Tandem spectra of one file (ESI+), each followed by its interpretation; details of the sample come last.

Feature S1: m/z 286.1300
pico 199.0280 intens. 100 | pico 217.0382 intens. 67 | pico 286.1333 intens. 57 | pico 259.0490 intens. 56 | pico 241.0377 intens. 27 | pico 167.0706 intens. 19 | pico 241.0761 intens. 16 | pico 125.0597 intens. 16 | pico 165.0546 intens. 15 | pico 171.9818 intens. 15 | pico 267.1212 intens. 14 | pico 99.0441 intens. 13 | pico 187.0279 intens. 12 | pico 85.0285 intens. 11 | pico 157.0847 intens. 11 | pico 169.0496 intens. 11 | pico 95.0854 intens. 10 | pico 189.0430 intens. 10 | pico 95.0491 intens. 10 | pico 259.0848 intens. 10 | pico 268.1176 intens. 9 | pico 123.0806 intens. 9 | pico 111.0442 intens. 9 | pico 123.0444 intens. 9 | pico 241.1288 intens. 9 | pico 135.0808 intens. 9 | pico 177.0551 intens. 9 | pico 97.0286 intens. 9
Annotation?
Fragments with one fitting formula: 135.0808 C9H11O+, 123.0444 C7H7O2+, 111.0442 C6H7O2+, 97.0286 C5H5O2+, 95.0854 C7H11+, 85.0285 C4H5O2+. It comes off at 48 s.

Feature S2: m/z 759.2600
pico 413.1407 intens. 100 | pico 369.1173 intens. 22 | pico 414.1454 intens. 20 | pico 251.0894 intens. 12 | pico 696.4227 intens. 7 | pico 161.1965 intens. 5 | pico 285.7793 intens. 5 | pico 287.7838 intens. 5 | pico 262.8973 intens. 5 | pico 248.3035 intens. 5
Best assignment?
Candidate ion formulas, none certain: C39H44NaO14+ (score 0.10, explains 62%). It comes off at 52 s.

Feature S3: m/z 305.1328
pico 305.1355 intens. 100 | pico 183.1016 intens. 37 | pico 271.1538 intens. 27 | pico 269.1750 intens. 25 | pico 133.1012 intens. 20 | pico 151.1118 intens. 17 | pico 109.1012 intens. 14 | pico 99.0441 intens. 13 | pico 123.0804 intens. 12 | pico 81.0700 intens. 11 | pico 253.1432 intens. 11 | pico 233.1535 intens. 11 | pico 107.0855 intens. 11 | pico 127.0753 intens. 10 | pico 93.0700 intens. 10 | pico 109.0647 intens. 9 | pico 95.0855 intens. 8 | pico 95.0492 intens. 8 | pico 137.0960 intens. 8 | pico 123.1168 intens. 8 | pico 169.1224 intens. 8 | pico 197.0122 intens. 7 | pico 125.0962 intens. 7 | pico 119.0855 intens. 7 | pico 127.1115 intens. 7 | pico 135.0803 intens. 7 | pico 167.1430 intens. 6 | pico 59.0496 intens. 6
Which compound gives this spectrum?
Fragments with one fitting formula: 133.1012 C10H13+, 123.1168 C9H15+, 119.0855 C9H11+, 109.1012 C8H13+, 107.0855 C8H11+, 95.0855 C7H11+, 93.0700 C7H9+, 81.0700 C6H9+, 59.0496 C3H7O+. It comes off at 155 s.

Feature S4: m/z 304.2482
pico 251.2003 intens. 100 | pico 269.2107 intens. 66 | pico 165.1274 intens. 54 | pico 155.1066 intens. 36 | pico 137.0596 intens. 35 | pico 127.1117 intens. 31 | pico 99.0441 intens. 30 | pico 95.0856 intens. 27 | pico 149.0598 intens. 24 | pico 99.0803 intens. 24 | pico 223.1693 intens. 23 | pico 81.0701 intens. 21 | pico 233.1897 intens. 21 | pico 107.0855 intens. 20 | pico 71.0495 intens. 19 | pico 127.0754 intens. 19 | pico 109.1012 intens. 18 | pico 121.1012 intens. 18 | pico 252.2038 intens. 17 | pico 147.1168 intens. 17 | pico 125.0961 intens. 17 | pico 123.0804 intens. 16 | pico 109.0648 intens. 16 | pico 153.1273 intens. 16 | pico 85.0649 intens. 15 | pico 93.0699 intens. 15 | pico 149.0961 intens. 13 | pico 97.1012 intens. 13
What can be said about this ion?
C16H34NO4+; most likely C16H30O4 as [M+NH4]+. No structure assigned. Estimated probability 0.86. It comes off at 175 s.
Peaks: 269.2107 C16H29O3+ (loss of H2O + NH3) | 251.2003 C16H27O2+ (loss of 2 H2O + NH3) | 233.1897 C16H25O+ (loss of H9NO3) | 223.1693 C14H23O2+ (loss of C2H11NO2) | 165.1274 C11H17O+ | 155.1066 C9H15O2+ | 153.1273 C10H17O+ | 149.0961 C10H13O+ | 147.1168 C11H15+ | 137.0596 C8H9O2+ | 127.1117 C8H15O+ | 127.0754 C7H11O2+ | 121.1012 C9H13+ | 109.1012 C8H13+ | 109.0648 C7H9O+ | 107.0855 C8H11+ | 99.0803 C6H11O+ | 99.0441 C5H7O2+ | 97.1012 C7H13+ | 95.0856 C7H11+ | 93.0699 C7H9+ | 85.0649 C5H9O+ | 81.0701 C6H9+ | 71.0495 C4H7O+

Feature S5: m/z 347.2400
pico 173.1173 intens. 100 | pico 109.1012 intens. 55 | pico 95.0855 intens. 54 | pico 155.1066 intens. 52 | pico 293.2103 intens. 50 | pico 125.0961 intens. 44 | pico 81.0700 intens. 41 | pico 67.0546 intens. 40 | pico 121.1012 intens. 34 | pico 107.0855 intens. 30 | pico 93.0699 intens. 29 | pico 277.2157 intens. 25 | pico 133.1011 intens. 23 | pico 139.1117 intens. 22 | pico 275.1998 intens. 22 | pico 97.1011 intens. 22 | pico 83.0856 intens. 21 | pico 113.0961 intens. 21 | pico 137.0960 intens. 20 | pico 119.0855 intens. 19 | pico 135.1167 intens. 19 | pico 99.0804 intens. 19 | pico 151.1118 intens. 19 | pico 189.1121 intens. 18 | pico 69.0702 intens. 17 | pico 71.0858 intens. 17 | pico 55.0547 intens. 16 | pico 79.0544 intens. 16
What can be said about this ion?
Fragments with one fitting formula: 135.1167 C10H15+, 133.1011 C10H13+, 121.1012 C9H13+, 119.0855 C9H11+, 109.1012 C8H13+, 107.0855 C8H11+, 97.1011 C7H13+, 95.0855 C7H11+, 93.0699 C7H9+, 83.0856 C6H11+, 81.0700 C6H9+, 79.0544 C6H7+, 71.0858 C5H11+, 69.0702 C5H9+, 67.0546 C5H7+, 55.0547 C4H7+. It comes off at 181 s.

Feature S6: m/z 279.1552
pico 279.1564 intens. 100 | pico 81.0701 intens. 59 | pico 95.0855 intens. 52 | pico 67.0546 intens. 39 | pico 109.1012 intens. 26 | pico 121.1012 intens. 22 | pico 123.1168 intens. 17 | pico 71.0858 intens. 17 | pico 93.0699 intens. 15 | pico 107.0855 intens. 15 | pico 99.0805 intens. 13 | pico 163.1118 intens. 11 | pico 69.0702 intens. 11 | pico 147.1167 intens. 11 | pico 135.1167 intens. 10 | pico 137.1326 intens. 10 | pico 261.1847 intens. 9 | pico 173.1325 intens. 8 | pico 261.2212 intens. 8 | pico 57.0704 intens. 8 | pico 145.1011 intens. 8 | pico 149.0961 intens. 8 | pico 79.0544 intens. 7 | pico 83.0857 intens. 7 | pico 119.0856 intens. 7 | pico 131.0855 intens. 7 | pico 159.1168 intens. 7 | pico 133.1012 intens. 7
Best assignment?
Ion formula probably C14H24NaO4+. Estimated probability 0.59. It comes off at 216 s.
Peaks: 279.1564 C14H24NaO4+ precursor | 173.1325 C13H17+ | 163.1118 C11H15O+ | 159.1168 C12H15+ | 149.0961 C10H13O+ | 147.1167 C11H15+ | 145.1011 C11H13+ | 137.1326 C10H17+ | 135.1167 C10H15+ | 133.1012 C10H13+ | 131.0855 C10H11+ | 123.1168 C9H15+ | 121.1012 C9H13+ | 119.0856 C9H11+ | 109.1012 C8H13+ | 107.0855 C8H11+ | 99.0805 C6H11O+ | 95.0855 C7H11+ | 93.0699 C7H9+ | 83.0857 C6H11+ | 81.0701 C6H9+ | 79.0544 C6H7+ | 71.0858 C5H11+ | 69.0702 C5H9+ | 67.0546 C5H7+ | 57.0704 C4H9+

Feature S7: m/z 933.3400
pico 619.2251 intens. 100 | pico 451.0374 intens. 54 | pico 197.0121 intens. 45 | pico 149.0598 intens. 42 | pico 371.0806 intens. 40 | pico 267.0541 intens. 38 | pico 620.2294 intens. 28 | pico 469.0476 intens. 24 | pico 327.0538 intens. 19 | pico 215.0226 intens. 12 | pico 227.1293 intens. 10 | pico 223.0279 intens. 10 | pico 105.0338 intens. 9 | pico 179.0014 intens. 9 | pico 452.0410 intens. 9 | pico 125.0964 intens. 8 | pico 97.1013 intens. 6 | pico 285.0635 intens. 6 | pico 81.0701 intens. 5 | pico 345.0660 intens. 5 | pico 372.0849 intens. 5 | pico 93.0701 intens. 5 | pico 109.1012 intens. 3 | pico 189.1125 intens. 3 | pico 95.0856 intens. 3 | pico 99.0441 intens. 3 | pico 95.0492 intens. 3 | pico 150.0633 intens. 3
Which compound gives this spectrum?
Fragments with one fitting formula: 97.1013 C7H13+, 81.0701 C6H9+. It comes off at 233 s.

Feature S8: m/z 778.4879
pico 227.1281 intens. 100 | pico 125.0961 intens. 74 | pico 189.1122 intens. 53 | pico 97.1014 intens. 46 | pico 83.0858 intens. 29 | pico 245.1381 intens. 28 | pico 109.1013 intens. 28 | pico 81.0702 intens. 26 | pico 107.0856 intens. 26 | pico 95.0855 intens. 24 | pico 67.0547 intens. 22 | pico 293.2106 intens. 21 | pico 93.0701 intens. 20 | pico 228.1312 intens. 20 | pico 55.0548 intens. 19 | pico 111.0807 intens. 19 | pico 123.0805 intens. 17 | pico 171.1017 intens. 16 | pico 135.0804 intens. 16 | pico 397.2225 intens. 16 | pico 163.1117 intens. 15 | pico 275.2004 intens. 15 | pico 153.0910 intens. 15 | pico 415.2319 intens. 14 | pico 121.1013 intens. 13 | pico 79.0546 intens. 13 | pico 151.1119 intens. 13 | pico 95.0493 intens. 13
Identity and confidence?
Fragments with one fitting formula: 151.1119 C10H15O+, 121.1013 C9H13+, 111.0807 C7H11O+, 109.1013 C8H13+, 107.0856 C8H11+, 97.1014 C7H13+, 95.0855 C7H11+, 95.0493 C6H7O+, 93.0701 C7H9+, 83.0858 C6H11+, 81.0702 C6H9+, 79.0546 C6H7+, 67.0547 C5H7+, 55.0548 C4H7+. It comes off at 238 s.

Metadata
Source: Homo sapiens
Acquired on: Q Exactive
Run details: time: day 0; method: C18 reverse phase, positive ESI, Q Exactive; material: arm skin swab; extract: ethanol-water (9:1)
